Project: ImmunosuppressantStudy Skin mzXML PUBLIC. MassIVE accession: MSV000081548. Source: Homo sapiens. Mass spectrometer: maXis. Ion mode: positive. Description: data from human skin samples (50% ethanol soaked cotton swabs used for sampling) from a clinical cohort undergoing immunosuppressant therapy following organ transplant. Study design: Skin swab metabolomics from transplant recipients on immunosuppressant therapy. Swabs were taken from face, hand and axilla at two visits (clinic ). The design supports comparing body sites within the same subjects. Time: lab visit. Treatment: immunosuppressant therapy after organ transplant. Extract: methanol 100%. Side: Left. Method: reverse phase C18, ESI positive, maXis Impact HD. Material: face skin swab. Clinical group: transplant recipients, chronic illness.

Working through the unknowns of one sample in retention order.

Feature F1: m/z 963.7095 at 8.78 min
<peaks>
493.3492 : 100.0,
494.3543 : 46.2,
961.6563 : 23.0,
327.2528 : 19.5,
283.2617 : 19.3 (C18H35O2+),
350.2433 : 12.7,
491.3984 : 10.0,
495.3531 : 9.5,
960.6343 : 8.8,
175.1157 : 8.0,
495.3984 : 8.0,
375.2121 : 7.9,
109.1055 : 7.7,
193.1219 : 7.7 (C12H17O2+)
</peaks>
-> The ion is C54H100NaO12+. A better scan would help confirm this.

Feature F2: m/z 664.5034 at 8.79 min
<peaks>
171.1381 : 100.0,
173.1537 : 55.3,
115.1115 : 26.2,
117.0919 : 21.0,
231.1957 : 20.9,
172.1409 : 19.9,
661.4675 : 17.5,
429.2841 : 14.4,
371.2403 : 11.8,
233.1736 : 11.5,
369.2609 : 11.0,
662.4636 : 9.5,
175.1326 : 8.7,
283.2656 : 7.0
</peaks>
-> Fragments with one fitting formula: 117.0919 C6H13O2+. No confident formula. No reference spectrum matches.

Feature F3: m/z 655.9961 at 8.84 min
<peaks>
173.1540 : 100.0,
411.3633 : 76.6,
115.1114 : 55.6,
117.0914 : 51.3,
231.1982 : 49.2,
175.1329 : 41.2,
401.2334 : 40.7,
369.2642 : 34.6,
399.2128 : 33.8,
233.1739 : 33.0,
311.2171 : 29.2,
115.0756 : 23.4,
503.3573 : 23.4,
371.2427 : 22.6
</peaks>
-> Fragments with one fitting formula: 117.0914 C6H13O2+. No confident formula. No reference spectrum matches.

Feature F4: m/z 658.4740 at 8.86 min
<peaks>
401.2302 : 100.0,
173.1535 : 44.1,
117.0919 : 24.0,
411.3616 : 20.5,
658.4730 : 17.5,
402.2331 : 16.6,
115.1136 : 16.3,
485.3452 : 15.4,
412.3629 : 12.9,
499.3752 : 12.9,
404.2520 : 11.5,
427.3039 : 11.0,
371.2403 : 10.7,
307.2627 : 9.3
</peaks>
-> Fragments with one fitting formula: 117.0919 C6H13O2+. No confident formula. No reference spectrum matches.

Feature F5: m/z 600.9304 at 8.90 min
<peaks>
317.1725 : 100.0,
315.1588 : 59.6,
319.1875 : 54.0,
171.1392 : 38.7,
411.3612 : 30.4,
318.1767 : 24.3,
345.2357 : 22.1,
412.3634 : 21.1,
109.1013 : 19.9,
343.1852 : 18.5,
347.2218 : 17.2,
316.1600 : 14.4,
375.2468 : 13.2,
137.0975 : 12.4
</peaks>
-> Fragments with one fitting formula: 171.1392 C10H19O2+, 109.1013 C8H13+. No confident formula. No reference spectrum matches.

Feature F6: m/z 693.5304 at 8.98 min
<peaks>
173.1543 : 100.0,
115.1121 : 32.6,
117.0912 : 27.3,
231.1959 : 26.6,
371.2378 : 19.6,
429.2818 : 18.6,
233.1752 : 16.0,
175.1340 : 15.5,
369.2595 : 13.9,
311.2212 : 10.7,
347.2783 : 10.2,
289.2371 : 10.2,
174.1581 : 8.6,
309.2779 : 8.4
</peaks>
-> Fragments with one fitting formula: 173.1543 C10H21O2+, 115.1121 C7H15O+. No confident formula. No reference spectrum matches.

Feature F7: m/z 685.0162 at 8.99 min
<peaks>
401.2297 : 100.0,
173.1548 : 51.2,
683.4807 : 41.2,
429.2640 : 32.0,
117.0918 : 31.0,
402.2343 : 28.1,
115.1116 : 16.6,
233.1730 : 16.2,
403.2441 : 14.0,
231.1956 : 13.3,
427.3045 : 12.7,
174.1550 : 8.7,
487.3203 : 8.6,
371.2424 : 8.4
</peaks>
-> Fragments with one fitting formula: 117.0918 C6H13O2+. No confident formula. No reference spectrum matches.

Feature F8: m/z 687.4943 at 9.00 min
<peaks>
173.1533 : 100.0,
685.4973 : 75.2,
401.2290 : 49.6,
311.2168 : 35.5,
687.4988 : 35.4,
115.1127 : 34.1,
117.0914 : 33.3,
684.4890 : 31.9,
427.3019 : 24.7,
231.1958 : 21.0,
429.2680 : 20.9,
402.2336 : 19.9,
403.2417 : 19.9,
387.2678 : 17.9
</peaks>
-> Fragments with one fitting formula: 117.0914 C6H13O2+, 115.1127 C7H15O+. No confident formula. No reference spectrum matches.

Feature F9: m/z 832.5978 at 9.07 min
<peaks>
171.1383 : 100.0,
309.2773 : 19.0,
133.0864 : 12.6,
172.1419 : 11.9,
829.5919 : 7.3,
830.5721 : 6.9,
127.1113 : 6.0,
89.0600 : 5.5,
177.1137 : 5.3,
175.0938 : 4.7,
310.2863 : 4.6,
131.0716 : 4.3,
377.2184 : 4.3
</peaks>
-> Fragments with one fitting formula: 133.0864 C6H13O3+, 89.0600 C4H9O2+. No confident formula. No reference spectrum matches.

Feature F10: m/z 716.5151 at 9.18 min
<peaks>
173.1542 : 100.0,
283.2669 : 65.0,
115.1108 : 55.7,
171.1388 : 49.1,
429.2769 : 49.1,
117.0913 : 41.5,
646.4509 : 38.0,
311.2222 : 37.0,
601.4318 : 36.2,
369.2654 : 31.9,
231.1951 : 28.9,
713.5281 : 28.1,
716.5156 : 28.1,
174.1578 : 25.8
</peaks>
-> Fragments with one fitting formula: 173.1542 C10H21O2+, 171.1388 C10H19O2+. No confident formula. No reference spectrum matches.

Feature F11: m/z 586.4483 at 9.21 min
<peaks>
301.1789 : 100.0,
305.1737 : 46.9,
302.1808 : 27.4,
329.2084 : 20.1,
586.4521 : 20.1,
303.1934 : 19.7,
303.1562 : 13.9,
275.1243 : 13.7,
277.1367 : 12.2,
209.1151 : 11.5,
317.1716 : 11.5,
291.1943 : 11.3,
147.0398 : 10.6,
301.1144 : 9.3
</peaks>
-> No confident formula. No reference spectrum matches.

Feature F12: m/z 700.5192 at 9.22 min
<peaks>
171.1385 : 100.0 (C10H19O2+),
417.2269 : 36.0,
309.2804 : 30.9 (C20H37O2+),
172.1431 : 23.4,
698.4555 : 10.8,
177.1104 : 8.9,
418.2304 : 8.2,
419.2363 : 8.2,
443.3462 : 8.1,
401.2303 : 8.0,
415.2116 : 7.6,
697.5078 : 7.4,
133.0887 : 7.2,
360.2192 : 6.5 (C21H30NO4+)
</peaks>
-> C35H74NO12+; most likely C35H70O12 as [M+NH4]+. No structure assigned. Class: Fatty Acyls. A better scan would help confirm this.
Ranked candidates for C35H70O12 [M+NH4]+: CCCCCCCOCCOCCOCCOCCOCCOCCOCCOCCOCCOCCOC(=O)CCCCCCC (0.43); CCCCCCCOCCOCCOCCOCCOCCOCCOCCOCCOCCOCCOC(=O)C(CC)CCCC (0.06); something else (0.51)

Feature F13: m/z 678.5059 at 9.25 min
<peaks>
171.1383 : 100.0 (C10H19O2+),
283.2646 : 19.0 (C18H35O2+),
172.1418 : 16.6,
391.2458 : 12.7,
676.5076 : 8.9,
675.5127 : 8.5,
289.1640 : 6.7,
209.1183 : 5.9 (C12H17O3+),
361.2350 : 5.6,
223.1317 : 5.2 (C13H19O3+),
284.2633 : 5.1,
133.0862 : 4.6,
215.1691 : 4.3,
177.1135 : 4.2
</peaks>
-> Tentative composition C36H73NO8P+.

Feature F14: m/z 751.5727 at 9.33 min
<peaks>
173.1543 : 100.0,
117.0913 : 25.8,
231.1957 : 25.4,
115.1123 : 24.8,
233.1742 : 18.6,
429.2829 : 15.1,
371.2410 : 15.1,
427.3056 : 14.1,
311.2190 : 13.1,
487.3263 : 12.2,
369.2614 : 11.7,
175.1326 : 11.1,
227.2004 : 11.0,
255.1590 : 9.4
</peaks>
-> Fragments with one fitting formula: 173.1543 C10H21O2+, 117.0913 C6H13O2+, 115.1123 C7H15O+. No confident formula. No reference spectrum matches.

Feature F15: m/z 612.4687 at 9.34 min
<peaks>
171.1384 : 100.0 (C10H19O2+),
172.1426 : 16.2,
329.2131 : 11.6 (C21H29O3+),
609.4547 : 10.9,
117.0920 : 8.7 (C6H13O2+),
357.2100 : 8.7 (C15H33O9+),
301.1373 : 7.1,
303.1988 : 6.4,
327.1935 : 6.4 (C21H27O3+),
458.3749 : 6.3,
283.2667 : 6.2,
330.2115 : 6.2,
95.0537 : 6.0,
463.2557 : 5.8
</peaks>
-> Tentatively CCCCCCCOCCOCCOCCOCCOCCOCCOCCOCCOC(=O)CCCCCCC (C31H62O10, [M+NH4]+). Class: Fatty Acyls. A better scan would help confirm this.
Ranked candidates for C31H62O10 [M+NH4]+: CCCCCCCOCCOCCOCCOCCOCCOCCOCCOCCOC(=O)CCCCCCC (0.54); CCCCCCCOCCOCCOCCOCCOCCOCCOCCOCCOC(=O)C(CC)CCCC (0.04); something else (0.42)

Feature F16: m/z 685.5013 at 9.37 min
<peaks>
401.2308 : 100.0 (C22H34NaO5+),
685.5013 : 42.5 (C40H70NaO7+ (precursor)),
402.2351 : 26.4,
682.5634 : 7.8,
403.2384 : 7.1
</peaks>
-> Tentative composition C40H70NaO7+.

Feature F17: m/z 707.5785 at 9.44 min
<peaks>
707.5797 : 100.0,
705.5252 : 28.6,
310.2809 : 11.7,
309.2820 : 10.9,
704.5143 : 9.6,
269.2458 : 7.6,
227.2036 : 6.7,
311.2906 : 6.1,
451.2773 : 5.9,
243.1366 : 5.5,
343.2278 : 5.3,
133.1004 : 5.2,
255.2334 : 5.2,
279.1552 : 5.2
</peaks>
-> No confident formula. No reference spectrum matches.

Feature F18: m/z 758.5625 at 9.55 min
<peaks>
199.1698 : 100.0 (C12H23O2+),
758.5573 : 16.4 (C38H80NO13+ (precursor)),
756.4999 : 15.1,
309.2772 : 13.9 (C20H37O2+),
755.5518 : 13.0,
200.1734 : 11.0,
475.2931 : 10.0,
377.2197 : 9.4,
421.2283 : 8.6,
310.2806 : 7.6,
757.0050 : 7.3,
311.2940 : 6.7 (C20H39O2+),
109.0993 : 6.5,
177.1158 : 6.4
</peaks>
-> Tentative composition C38H80NO13+.

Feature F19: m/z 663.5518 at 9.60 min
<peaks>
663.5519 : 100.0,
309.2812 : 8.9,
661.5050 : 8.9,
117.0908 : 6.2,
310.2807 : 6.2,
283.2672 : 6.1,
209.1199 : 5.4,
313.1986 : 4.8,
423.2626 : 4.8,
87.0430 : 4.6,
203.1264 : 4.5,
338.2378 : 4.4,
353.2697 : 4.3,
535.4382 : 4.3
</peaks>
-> Tentative composition C41H75O6+. A better scan would help confirm this.

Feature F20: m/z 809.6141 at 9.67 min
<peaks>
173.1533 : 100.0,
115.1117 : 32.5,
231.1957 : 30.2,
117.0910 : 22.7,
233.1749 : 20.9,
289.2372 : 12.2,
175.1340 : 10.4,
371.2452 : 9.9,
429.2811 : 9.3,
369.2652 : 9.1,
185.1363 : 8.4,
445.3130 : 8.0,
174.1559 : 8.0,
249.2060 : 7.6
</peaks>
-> No confident formula. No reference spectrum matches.

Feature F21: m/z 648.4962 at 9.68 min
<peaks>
199.1693 : 100.0 (C12H23O2+),
361.2342 : 18.1,
645.4990 : 17.9,
200.1748 : 14.1,
646.4959 : 12.2,
362.2377 : 8.0,
333.1913 : 6.9,
199.1344 : 5.8,
250.1102 : 5.3,
569.3151 : 4.8,
307.1897 : 4.4 (C18H27O4+),
190.0209 : 4.3,
89.0604 : 4.2,
95.0866 : 4.2 (C7H11+)
</peaks>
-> Tentative composition C35H71NO7P+.

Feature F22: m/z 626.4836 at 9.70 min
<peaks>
199.1694 : 100.0 (C12H23O2+),
315.1562 : 13.4,
200.1711 : 13.2,
317.1736 : 11.2 (C19H25O4+),
561.4490 : 11.1,
623.0289 : 9.0,
345.2373 : 8.9,
177.1142 : 8.1,
155.1429 : 7.3 (C10H19O+),
377.2100 : 6.9,
343.1862 : 6.7,
345.2018 : 6.5,
89.0578 : 6.1,
327.2276 : 6.1
</peaks>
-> Tentative composition C32H68NO10+.

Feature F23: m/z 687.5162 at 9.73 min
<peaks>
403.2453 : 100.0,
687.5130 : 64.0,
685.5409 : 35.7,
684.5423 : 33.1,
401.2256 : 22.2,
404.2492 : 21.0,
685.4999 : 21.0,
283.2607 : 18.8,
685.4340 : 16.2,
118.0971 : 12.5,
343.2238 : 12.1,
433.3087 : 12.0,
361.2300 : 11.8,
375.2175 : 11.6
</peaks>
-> Fragments with one fitting formula: 118.0971 C4H12N3O+. No confident formula. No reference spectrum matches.

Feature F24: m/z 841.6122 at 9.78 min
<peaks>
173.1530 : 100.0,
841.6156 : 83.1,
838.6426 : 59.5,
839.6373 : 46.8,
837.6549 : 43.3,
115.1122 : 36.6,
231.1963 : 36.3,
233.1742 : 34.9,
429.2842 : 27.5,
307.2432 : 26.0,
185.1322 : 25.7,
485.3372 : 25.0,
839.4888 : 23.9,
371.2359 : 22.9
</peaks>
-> Fragments with one fitting formula: 115.1122 C7H15O+. No confident formula. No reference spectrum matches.

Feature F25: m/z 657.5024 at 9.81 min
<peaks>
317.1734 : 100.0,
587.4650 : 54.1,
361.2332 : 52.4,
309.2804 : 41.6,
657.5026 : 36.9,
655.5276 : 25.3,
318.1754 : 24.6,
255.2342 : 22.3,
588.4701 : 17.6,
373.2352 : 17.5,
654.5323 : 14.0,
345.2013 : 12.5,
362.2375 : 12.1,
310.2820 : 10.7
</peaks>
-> No confident formula. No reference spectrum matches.

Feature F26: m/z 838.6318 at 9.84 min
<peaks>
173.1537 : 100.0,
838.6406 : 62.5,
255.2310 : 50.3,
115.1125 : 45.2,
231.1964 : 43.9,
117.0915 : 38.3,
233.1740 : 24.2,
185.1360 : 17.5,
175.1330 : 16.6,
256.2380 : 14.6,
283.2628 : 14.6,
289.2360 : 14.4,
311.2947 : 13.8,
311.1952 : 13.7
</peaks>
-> Fragments with one fitting formula: 117.0915 C6H13O2+, 115.1125 C7H15O+. No confident formula. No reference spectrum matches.

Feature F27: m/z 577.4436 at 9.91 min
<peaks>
577.4448 : 100.0 (C33H62NaO6+ (precursor)),
383.3155 : 73.5,
405.2995 : 49.5 (C23H42NaO4+),
155.1425 : 22.7 (C10H19O+),
384.3179 : 15.4,
411.3474 : 13.1,
385.3174 : 12.5,
121.1069 : 12.0,
406.3022 : 10.5,
156.1480 : 9.4,
230.0518 : 8.2,
95.0835 : 7.4,
85.0949 : 7.1,
575.4046 : 7.1
</peaks>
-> Tentative composition C33H62NaO6+.
